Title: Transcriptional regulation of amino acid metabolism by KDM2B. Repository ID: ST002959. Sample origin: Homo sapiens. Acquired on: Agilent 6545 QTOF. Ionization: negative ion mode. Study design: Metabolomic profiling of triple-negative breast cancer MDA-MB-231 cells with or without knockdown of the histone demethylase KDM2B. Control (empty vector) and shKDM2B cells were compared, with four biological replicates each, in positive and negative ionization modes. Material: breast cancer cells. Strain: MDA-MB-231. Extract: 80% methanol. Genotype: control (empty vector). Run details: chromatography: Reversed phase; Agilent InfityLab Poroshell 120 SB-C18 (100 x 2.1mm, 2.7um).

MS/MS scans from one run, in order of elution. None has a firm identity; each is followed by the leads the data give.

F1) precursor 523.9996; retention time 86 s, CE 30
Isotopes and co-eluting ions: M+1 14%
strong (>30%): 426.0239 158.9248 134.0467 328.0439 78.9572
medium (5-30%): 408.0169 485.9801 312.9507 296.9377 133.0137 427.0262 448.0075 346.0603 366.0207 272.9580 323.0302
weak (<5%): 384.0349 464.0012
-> Ion formula probably C10H17N5O14P3-.

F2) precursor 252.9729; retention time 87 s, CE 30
strong (>30%): 133.0135 [C4H5O5-]
medium (5-30%): 115.0027 [C4H3O4-]
weak (<5%): 196.0284 134.0159 71.0122 96.9585 154.9952 214.9525
-> Ion C4H7NaO9P-, likely [M+Na-2H]- of C4H9O9P; structure open. This ion alone may not settle the call.

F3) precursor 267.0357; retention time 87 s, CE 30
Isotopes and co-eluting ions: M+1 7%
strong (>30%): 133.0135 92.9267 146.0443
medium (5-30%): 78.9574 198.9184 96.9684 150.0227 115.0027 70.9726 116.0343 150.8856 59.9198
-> Ion formula C8H11O10-; adduct and structure open.

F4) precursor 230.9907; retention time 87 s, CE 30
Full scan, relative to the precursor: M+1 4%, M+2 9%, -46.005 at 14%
strong (>30%): 133.0134 [C4H5O5-]
medium (5-30%): 115.0028 [C4H3O4-] 94.9235 154.9951 71.0121 96.9582
weak (<5%): 134.0173 104.9526 136.9838 101.0036 200.0571 216.0507 207.2363
-> Ion formula probably C4H8O9P-. This scan alone may not settle the call.

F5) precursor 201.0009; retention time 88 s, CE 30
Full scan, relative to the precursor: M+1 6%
strong (>30%): 133.0135 [C4H5O5-]
medium (5-30%): 115.0027 [C4H3O4-]
weak (<5%): 134.0156 71.0124 144.0298 126.0180
-> Ion C5H6NaO7-, likely [M-H+HCOONa]- of C4H6O5; structure open. This ion alone may not settle the call.

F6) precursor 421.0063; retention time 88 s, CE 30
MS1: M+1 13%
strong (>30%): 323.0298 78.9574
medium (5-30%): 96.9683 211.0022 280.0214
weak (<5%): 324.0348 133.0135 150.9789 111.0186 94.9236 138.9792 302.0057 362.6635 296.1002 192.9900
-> Ion formula C9H15N2O13P2-; adduct and structure open. This ion alone may not settle the call.

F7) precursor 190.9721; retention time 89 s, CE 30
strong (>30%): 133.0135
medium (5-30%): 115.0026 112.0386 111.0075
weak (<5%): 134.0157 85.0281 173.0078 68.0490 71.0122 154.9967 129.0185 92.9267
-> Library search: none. No confident formula.

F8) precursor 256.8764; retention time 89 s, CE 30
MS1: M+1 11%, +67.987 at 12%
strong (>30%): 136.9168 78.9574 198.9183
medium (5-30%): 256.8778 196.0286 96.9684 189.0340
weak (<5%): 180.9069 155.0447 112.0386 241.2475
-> Reads as inorganic or metal-containing ion.

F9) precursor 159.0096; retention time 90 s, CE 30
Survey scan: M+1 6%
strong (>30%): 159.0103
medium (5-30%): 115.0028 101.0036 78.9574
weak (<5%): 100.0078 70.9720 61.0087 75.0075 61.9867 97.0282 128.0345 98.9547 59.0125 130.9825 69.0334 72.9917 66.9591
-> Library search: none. No confident formula.

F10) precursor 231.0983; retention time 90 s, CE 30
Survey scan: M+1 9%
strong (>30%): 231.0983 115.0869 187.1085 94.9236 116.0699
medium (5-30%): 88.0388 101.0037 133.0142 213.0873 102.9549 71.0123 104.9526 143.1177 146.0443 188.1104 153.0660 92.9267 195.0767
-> Tentatively H-val-asp-oh, CC(C)C(N)C(=O)NC(CC(=O)O)C(=O)O or a related isomer (C9H16N2O5, [M-H]-).

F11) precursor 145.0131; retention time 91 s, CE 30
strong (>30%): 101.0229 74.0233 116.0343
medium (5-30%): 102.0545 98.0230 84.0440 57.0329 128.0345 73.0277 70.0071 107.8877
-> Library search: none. No confident formula. Mass differences fit CO2 to 101.0229.

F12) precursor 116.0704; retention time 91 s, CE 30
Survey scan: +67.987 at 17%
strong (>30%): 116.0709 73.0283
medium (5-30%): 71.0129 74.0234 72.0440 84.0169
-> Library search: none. No confident formula. Mass differences fit C3H6 to 74.0234, C2H7N to 71.0129.

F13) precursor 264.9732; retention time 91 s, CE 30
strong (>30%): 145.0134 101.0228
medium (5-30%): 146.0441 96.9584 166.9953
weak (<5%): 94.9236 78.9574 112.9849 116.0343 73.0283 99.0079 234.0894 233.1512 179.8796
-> Ion formula probably CH7N4O8P2-. May be an in-source fragment. Some main peaks are unassigned, so the spectrum may be mixed.

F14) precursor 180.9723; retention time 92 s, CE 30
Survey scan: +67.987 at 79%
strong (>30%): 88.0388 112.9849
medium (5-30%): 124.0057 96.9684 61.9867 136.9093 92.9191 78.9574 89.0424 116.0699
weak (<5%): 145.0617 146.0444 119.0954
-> Reads as inorganic or metal-containing ion.

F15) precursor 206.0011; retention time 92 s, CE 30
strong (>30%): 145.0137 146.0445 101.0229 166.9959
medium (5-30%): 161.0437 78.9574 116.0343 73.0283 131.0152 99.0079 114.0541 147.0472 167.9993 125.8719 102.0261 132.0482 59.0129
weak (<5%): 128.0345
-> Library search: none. No confident formula.

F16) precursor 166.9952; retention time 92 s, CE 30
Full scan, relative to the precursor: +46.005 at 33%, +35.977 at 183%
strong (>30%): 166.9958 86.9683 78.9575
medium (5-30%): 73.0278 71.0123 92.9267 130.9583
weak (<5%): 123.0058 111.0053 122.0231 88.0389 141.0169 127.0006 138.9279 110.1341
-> Reads as inorganic or metal-containing ion.

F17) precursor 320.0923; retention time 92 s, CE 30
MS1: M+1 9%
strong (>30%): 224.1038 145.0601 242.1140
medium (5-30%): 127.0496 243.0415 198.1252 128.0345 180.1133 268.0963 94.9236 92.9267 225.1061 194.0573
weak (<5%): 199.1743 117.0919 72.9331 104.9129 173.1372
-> Ion formula probably C11H18N3O6S-. The call may need more than this one scan.

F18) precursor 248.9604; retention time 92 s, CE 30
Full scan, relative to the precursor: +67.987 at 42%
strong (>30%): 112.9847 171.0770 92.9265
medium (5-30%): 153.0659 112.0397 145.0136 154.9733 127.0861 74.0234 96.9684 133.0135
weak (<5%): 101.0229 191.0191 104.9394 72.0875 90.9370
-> Ion formula C4F6NaO4-; adduct and structure open. This ion alone may not settle the call. Some main peaks are unassigned, so the spectrum may be mixed.

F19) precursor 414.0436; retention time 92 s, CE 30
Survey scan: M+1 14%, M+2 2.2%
strong (>30%): 346.0543 [C10H13N5O7P-] 78.9575 [O3P- metaphosphate]
medium (5-30%): 96.9684 [H2O4P- dihydrogen phosphate] 134.0467 [C5H4N5- deprotonated adenine] 210.9995 347.0579 368.0349 [C10H12N5NaO7P-]
weak (<5%): 192.9906 150.9787 138.9792 214.9734 356.9795 254.0046
-> Likely adenosine 5'-monophosphate, Nc1ncnc2c1ncn2C1OC(COP(=O)(O)O)C(O)C1O (C10H14N5O7P, [M-H+HCOONa]-). Class: Purine nucleotides. This ion alone may not settle the call.

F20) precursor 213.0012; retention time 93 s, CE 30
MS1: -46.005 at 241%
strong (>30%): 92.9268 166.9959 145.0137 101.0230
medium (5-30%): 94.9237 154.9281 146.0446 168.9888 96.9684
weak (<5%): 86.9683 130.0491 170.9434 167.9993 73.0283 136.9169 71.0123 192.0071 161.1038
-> Ion formula probably C6H6NaO7-. This ion alone may not settle the call. Some main peaks are unassigned, so the spectrum may be mixed.

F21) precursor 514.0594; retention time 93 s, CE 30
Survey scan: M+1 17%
strong (>30%): 346.0543 78.9575 [O3P-] 145.0136
medium (5-30%): 101.0230 [C4H5O3-] 96.9683 [H2O4P-] 347.0590 210.9999
weak (<5%): 134.0463 176.9349 246.9626 368.0348 328.0609 202.9710 150.9788 99.0070
-> Ion C15H18N5NaO12P-, likely [M+Na-2H]- of C15H20N5O12P; structure open. Class: Purine nucleotides. This ion alone may not settle the call.

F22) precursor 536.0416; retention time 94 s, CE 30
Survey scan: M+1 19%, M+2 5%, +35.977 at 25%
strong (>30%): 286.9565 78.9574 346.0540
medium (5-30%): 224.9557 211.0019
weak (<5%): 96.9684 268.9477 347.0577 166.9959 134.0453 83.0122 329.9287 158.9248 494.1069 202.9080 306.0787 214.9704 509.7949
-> Reads as inorganic or metal-containing ion.

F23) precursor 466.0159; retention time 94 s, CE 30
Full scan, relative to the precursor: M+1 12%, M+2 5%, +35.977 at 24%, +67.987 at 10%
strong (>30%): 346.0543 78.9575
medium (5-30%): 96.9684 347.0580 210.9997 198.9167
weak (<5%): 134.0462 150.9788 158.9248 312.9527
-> Ion formula probably C10H15N5NaO11P2-. This ion alone may not settle the call.

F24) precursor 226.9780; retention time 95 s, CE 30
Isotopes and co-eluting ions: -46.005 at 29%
strong (>30%): 112.9837 [C2F3O2-] 68.9943 [CF3-]
medium (5-30%): 166.9958
weak (<5%): 78.9574 168.0261 162.9978 96.9684 142.9911 130.9683 113.9882 86.9683
-> Ion formula C4HF6O4-; adduct and structure open. This scan alone may not settle the call.

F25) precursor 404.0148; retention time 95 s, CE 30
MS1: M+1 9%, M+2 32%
strong (>30%): 346.0543 [C10H13N5O7P-] 78.9574
medium (5-30%): 158.9248 [CHClO5P-] 96.9683 111.0186 [C4H3N2O2-] 211.0022 347.0581 134.0465 [C5H4N5-]
weak (<5%): 272.9577 368.0345 384.9861 192.9901 305.0197 150.9786 112.0215 290.9694 385.9900
-> Ion formula probably C10H13ClN5NaO7P-. This ion alone may not settle the call.
